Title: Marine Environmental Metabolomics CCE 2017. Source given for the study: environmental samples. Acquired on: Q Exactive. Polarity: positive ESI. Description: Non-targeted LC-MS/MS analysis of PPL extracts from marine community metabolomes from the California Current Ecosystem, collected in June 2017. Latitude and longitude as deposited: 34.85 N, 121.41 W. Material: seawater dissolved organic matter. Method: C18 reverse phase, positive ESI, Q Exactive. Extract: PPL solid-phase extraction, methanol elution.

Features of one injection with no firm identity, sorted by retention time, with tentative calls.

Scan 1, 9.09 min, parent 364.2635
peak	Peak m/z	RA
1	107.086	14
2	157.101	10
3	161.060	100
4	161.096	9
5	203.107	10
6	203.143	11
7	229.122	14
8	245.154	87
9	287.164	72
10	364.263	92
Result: By mass alone: 107.086 C8H11+.

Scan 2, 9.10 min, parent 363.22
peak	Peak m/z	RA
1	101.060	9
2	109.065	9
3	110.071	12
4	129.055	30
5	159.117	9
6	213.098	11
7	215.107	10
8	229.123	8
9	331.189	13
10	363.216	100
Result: By mass alone: 129.055 C6H9O3+, 110.071 C5H8N3+, 109.065 C7H9O+, 101.060 C5H9O2+.

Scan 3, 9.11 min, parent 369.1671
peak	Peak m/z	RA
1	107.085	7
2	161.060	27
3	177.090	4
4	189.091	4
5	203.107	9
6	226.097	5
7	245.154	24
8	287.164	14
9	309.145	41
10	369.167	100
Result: By mass alone: 107.085 C8H11+.

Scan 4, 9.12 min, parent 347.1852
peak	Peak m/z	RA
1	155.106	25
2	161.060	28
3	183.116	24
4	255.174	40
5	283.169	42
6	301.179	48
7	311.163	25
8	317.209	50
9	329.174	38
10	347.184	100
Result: Not annotated.

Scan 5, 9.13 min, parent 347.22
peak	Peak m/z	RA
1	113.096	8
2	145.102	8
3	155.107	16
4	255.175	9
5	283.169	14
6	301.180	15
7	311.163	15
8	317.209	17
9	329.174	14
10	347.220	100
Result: By mass alone: 155.107 C9H15O2+, 113.096 C7H13O+.

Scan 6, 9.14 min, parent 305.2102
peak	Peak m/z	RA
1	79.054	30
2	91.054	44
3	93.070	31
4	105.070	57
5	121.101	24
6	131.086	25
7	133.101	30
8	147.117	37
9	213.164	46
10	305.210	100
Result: By mass alone: 147.117 C11H15+, 131.086 C10H11+, 121.101 C9H13+, 105.070 C8H9+, 93.070 C7H9+, 91.054 C7H7+, 79.054 C6H7+.

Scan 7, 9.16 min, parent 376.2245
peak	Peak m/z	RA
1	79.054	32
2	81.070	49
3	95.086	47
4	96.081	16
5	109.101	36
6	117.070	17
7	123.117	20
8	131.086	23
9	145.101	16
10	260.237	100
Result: By mass alone: 131.086 C10H11+, 123.117 C9H15+, 117.070 C9H9+, 109.101 C8H13+, 96.081 C6H10N+, 95.086 C7H11+, 81.070 C6H9+, 79.054 C6H7+.

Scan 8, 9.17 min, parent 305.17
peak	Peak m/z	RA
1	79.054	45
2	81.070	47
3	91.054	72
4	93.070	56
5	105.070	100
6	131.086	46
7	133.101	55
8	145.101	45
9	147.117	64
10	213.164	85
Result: By mass alone: 147.117 C11H15+, 131.086 C10H11+, 105.070 C8H9+, 93.070 C7H9+, 91.054 C7H7+, 81.070 C6H9+, 79.054 C6H7+.

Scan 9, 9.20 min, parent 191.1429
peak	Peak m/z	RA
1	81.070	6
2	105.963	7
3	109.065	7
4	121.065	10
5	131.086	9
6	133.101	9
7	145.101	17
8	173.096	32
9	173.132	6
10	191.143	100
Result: By mass alone: 173.132 C13H17+, 131.086 C10H11+, 121.065 C8H9O+, 109.065 C7H9O+, 81.070 C6H9+.

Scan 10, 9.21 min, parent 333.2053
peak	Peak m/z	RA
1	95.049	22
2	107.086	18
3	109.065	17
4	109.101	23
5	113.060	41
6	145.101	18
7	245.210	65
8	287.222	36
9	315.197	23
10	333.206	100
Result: By mass alone: 113.060 C6H9O2+, 109.101 C8H13+, 109.065 C7H9O+, 107.086 C8H11+, 95.049 C6H7O+.

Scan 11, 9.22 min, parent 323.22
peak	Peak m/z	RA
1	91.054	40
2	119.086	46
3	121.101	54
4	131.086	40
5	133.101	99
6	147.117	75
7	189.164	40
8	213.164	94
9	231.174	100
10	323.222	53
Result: By mass alone: 147.117 C11H15+, 131.086 C10H11+, 121.101 C9H13+, 119.086 C9H11+, 91.054 C7H7+.

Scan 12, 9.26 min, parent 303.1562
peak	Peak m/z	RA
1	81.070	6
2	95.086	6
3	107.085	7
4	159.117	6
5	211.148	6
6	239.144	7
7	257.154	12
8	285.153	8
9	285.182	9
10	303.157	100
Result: By mass alone: 107.085 C8H11+, 95.086 C7H11+, 81.070 C6H9+.

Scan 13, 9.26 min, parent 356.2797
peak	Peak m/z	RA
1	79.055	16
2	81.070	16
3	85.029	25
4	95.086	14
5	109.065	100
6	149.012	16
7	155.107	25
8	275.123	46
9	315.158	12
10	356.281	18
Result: By mass alone: 155.107 C9H15O2+, 109.065 C7H9O+, 95.086 C7H11+, 85.029 C4H5O2+, 81.070 C6H9+, 79.055 C6H7+.

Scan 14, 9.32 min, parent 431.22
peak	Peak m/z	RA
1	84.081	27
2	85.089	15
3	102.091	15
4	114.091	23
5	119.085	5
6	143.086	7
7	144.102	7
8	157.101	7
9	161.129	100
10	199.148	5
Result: By mass alone: 161.129 C7H17N2O2+, 144.102 C7H14NO2+, 143.086 C11H11+, 114.091 C6H12NO+, 102.091 C5H12NO+, 84.081 C5H10N+.

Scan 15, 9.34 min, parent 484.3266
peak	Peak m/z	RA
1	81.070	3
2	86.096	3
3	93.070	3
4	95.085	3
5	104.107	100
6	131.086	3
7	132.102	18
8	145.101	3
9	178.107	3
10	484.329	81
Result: By mass alone: 132.102 C6H14NO2+, 104.107 C5H14NO+.
